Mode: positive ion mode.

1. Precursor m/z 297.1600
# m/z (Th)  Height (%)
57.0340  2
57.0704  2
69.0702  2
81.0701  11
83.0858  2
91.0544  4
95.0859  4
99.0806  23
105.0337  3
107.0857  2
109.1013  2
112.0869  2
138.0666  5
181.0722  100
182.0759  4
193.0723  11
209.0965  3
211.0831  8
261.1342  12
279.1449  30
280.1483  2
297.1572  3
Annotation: Tentative composition C18H21N2O2+. Some main peaks are unassigned, so the spectrum may be mixed. tR 5.0 min.

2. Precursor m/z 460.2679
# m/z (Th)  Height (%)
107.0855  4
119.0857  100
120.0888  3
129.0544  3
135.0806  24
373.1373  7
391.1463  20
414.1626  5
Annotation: By mass alone: 119.0857 C9H11+. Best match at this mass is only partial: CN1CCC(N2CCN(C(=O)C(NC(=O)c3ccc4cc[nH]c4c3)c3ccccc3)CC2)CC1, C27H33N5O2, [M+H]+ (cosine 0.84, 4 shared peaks). tR 5.0 min.

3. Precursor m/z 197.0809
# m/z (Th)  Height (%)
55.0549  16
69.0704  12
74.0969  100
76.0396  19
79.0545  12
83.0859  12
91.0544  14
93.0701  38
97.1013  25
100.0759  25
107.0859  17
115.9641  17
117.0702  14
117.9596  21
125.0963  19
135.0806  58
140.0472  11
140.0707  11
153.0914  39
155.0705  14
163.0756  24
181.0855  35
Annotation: Ion C10H13O4+, likely [M+H]+ of C10H12O4; structure open. tR 5.3 min.
Fragment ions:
- m/z 155.0705 C8H11O3+
- m/z 153.0914 C9H13O2+
- m/z 140.0472 C7H8O3+•
- m/z 135.0806 C9H11O+
- m/z 125.0963 C8H13O+
- m/z 117.0702 C9H9+
- m/z 107.0859 C8H11+
- m/z 97.1013 C7H13+
- m/z 93.0701 C7H9+
- m/z 91.0544 C7H7+
- m/z 83.0859 C6H11+
- m/z 79.0545 C6H7+
- m/z 69.0704 C5H9+
- m/z 55.0549 C4H7+
Candidates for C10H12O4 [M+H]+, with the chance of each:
- 0.17 3',5'-Dimethoxy-4'-hydroxyacetophenone, COc1cc(C(C)=O)cc(OC)c1O
- 0.03 Cantharidin, CC12C(=O)OC(=O)C1(C)C1CCC2O1
- 0.80 other

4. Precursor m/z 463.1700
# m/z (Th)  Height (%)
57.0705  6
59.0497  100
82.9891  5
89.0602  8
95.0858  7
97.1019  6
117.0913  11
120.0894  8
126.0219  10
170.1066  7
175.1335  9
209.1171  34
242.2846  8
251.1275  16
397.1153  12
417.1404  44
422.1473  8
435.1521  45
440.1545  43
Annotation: By mass alone: 117.0913 C6H13O2+, 97.1019 C7H13+, 95.0858 C7H11+, 89.0602 C4H9O2+, 59.0497 C3H7O+, 57.0705 C4H9+. tR 5.3 min.

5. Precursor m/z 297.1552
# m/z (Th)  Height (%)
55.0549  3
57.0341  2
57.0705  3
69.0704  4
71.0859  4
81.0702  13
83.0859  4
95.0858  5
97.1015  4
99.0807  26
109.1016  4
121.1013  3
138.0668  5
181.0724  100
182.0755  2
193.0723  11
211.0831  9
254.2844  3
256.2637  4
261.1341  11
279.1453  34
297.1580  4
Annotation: Ion C13H21N4O4+, likely [M+H]+ of C13H20N4O4; structure open. Class: Imidazopyrimidines. tR 5.6 min.
Fragment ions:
- m/z 297.1580 C13H21N4O4+ (precursor)
- m/z 279.1453 C13H19N4O3+
- m/z 261.1341 C13H17N4O2+
- m/z 211.0831 C8H11N4O3+
- m/z 193.0723 C8H9N4O2+
- m/z 181.0724 C7H9N4O2+
- m/z 138.0668 C6H8N3O+
- m/z 99.0807 C6H11O+
- m/z 95.0858 C7H11+
- m/z 83.0859 C6H11+
- m/z 81.0702 C6H9+
- m/z 69.0704 C5H9+
Candidates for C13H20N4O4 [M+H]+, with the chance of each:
- 0.14 1-(5,6-dihydroxyhexyl)-3,7-dimethylpurine-2,6-dione, Cn1cnc2c1c(=O)n(CCCCC(O)CO)c(=O)n2C
- 0.05 1-(4,5-dihydroxyhexyl)-3,7-dimethylpurine-2,6-dione, CC(O)C(O)CCCn1c(=O)c2c(ncn2C)n(C)c1=O
- 0.81 other

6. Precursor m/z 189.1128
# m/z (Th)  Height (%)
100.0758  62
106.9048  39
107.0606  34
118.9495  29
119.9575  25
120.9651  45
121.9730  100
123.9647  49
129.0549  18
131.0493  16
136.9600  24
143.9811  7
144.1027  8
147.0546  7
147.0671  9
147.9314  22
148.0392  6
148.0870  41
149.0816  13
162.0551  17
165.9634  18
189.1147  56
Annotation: Tentative composition C10H13N4+. The call may need more than this one scan. Some main peaks are unassigned, so the spectrum may be mixed. tR 6.0 min.

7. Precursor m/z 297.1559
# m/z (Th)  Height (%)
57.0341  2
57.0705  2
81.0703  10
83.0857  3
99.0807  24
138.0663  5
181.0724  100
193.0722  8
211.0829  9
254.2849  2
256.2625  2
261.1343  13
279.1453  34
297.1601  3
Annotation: Ion C13H21N4O4+, likely [M+H]+ of C13H20N4O4; structure open. tR 6.2 min.
Fragment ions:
- m/z 279.1453 C13H19N4O3+
- m/z 261.1343 C13H17N4O2+
- m/z 211.0829 C8H11N4O3+
- m/z 193.0722 C8H9N4O2+
- m/z 181.0724 C7H9N4O2+
- m/z 138.0663 C6H8N3O+
- m/z 99.0807 C6H11O+
- m/z 81.0703 C6H9+
Candidates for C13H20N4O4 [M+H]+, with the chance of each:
- 0.14 1-(5,6-dihydroxyhexyl)-3,7-dimethylpurine-2,6-dione, Cn1cnc2c1c(=O)n(CCCCC(O)CO)c(=O)n2C
- 0.05 1-(4,5-dihydroxyhexyl)-3,7-dimethylpurine-2,6-dione, CC(O)C(O)CCCn1c(=O)c2c(ncn2C)n(C)c1=O
- 0.81 other

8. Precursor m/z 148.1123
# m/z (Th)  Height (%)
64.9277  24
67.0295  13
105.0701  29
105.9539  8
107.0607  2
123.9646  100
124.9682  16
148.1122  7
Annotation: Composition C10H14N+; not identified further. A better scan would help confirm this. Some main peaks are unassigned, so the spectrum may be mixed. tR 6.7 min.

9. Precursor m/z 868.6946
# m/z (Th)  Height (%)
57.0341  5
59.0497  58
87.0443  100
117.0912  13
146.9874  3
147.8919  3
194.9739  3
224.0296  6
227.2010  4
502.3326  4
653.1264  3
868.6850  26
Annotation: By mass alone: 117.0912 C6H13O2+, 87.0443 C4H7O2+, 59.0497 C3H7O+. tR 6.7 min.

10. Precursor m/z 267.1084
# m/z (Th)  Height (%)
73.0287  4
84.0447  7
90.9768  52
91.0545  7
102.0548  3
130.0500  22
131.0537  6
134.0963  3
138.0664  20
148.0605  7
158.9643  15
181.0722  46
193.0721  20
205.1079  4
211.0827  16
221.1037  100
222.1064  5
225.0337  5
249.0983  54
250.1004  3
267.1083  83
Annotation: [M+H]+ of C11H14N4O4; best candidate, uncertain: 1-(3-carboxypropyl)-3,7-dimethylxanthine, Cn1cnc2c1c(=O)n(CCCC(=O)O)c(=O)n2C. Class: Imidazopyrimidines. tR 6.8 min.
Fragment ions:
- m/z 267.1083 C11H15N4O4+ (precursor)
- m/z 249.0983 C11H13N4O3+
- m/z 221.1037 C10H13N4O2+
- m/z 211.0827 C8H11N4O3+
- m/z 193.0721 C8H9N4O2+
- m/z 181.0722 C7H9N4O2+
- m/z 148.0605 C5H10NO4+
- m/z 138.0664 C6H8N3O+
- m/z 130.0500 C5H8NO3+
- m/z 91.0545 C7H7+
- m/z 84.0447 C4H6NO+
Candidates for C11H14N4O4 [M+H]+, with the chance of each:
- 0.56 1-(3-carboxypropyl)-3,7-dimethylxanthine, Cn1cnc2c1c(=O)n(CCCC(=O)O)c(=O)n2C
- 0.44 other

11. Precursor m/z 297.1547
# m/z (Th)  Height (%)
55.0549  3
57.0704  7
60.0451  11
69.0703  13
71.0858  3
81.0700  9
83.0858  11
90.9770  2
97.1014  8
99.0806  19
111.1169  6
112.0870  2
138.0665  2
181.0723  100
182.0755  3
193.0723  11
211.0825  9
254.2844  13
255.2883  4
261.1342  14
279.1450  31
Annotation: Ion C13H21N4O4+, likely [M+H]+ of C13H20N4O4; structure open. tR 7.1 min.
Fragment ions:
- m/z 279.1450 C13H19N4O3+
- m/z 261.1342 C13H17N4O2+
- m/z 211.0825 C8H11N4O3+
- m/z 193.0723 C8H9N4O2+
- m/z 181.0723 C7H9N4O2+
- m/z 111.1169 C8H15+
- m/z 99.0806 C6H11O+
- m/z 97.1014 C7H13+
- m/z 83.0858 C6H11+
- m/z 81.0700 C6H9+
- m/z 69.0703 C5H9+
- m/z 60.0451 C2H6NO+
- m/z 57.0704 C4H9+
Candidates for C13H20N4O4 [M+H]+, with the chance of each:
- 0.14 1-(5,6-dihydroxyhexyl)-3,7-dimethylpurine-2,6-dione, Cn1cnc2c1c(=O)n(CCCCC(O)CO)c(=O)n2C
- 0.05 1-(4,5-dihydroxyhexyl)-3,7-dimethylpurine-2,6-dione, CC(O)C(O)CCCn1c(=O)c2c(ncn2C)n(C)c1=O
- 0.81 other

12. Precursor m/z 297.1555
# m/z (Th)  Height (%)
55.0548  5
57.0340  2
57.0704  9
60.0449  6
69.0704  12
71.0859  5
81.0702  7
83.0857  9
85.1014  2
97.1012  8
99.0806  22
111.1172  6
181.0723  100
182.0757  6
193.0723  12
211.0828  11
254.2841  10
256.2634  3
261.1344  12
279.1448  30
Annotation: Ion C13H21N4O4+, likely [M+H]+ of C13H20N4O4; structure open. tR 7.5 min.
Fragment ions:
- m/z 279.1448 C13H19N4O3+
- m/z 261.1344 C13H17N4O2+
- m/z 211.0828 C8H11N4O3+
- m/z 193.0723 C8H9N4O2+
- m/z 181.0723 C7H9N4O2+
- m/z 111.1172 C8H15+
- m/z 99.0806 C6H11O+
- m/z 97.1012 C7H13+
- m/z 83.0857 C6H11+
- m/z 81.0702 C6H9+
- m/z 71.0859 C5H11+
- m/z 69.0704 C5H9+
- m/z 60.0449 C2H6NO+
- m/z 57.0704 C4H9+
- m/z 55.0548 C4H7+
Candidates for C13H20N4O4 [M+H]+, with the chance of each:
- 0.14 1-(5,6-dihydroxyhexyl)-3,7-dimethylpurine-2,6-dione, Cn1cnc2c1c(=O)n(CCCCC(O)CO)c(=O)n2C
- 0.05 1-(4,5-dihydroxyhexyl)-3,7-dimethylpurine-2,6-dione, CC(O)C(O)CCCn1c(=O)c2c(ncn2C)n(C)c1=O
- 0.81 other

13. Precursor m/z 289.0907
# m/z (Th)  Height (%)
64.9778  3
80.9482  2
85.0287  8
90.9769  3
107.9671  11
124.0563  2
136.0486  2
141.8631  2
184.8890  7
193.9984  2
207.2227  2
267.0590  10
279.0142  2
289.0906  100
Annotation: Tentative composition C11H14N4NaO4+. This ion alone may not settle the call. tR 7.7 min.

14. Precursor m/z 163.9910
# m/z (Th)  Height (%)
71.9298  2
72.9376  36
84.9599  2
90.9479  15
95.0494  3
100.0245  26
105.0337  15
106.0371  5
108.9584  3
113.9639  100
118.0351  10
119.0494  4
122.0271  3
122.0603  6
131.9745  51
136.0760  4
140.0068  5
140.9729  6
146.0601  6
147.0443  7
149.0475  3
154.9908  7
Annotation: Likely inorganic or metal-containing ion. tR 7.8 min.

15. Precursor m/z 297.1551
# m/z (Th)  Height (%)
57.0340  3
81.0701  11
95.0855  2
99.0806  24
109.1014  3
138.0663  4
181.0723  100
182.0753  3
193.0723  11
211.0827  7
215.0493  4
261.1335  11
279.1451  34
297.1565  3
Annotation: Ion C13H21N4O4+, likely [M+H]+ of C13H20N4O4; structure open. tR 8.9 min.
Fragment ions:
- m/z 297.1565 C13H21N4O4+ (precursor)
- m/z 279.1451 C13H19N4O3+
- m/z 261.1335 C13H17N4O2+
- m/z 211.0827 C8H11N4O3+
- m/z 193.0723 C8H9N4O2+
- m/z 181.0723 C7H9N4O2+
- m/z 138.0663 C6H8N3O+
- m/z 99.0806 C6H11O+
- m/z 81.0701 C6H9+
Candidates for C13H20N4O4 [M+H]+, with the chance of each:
- 0.14 1-(5,6-dihydroxyhexyl)-3,7-dimethylpurine-2,6-dione, Cn1cnc2c1c(=O)n(CCCCC(O)CO)c(=O)n2C
- 0.05 1-(4,5-dihydroxyhexyl)-3,7-dimethylpurine-2,6-dione, CC(O)C(O)CCCn1c(=O)c2c(ncn2C)n(C)c1=O
- 0.81 other

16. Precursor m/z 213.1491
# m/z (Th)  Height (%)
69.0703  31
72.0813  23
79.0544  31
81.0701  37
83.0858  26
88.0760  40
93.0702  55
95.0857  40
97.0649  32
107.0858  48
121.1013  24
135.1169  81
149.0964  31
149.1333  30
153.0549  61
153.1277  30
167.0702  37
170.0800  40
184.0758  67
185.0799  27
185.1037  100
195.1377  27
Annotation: Precursor loses H2O to 195.1377, C2H4O2 to 153.1277, CH2O2 + H2O to 149.1333. By mass alone: 153.1277 C10H17O+, 149.1333 C11H17+, 135.1169 C10H15+, 121.1013 C9H13+, 107.0858 C8H11+, 95.0857 C7H11+, 93.0702 C7H9+, 83.0858 C6H11+, 81.0701 C6H9+, 79.0544 C6H7+, 69.0703 C5H9+. tR 9.0 min.

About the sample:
Source: Homo sapiens
Instrument: Q Exactive
Preparation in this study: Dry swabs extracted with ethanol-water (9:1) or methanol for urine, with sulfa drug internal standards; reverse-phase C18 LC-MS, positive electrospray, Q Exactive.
Method: C18 positive ESI, Q Exactive
Material: urine
Clinical group: healthy
Extract: methanol
Data set: Amerindians UrbanizationGradient
Tags: feces, urine, skin, urban
MassIVE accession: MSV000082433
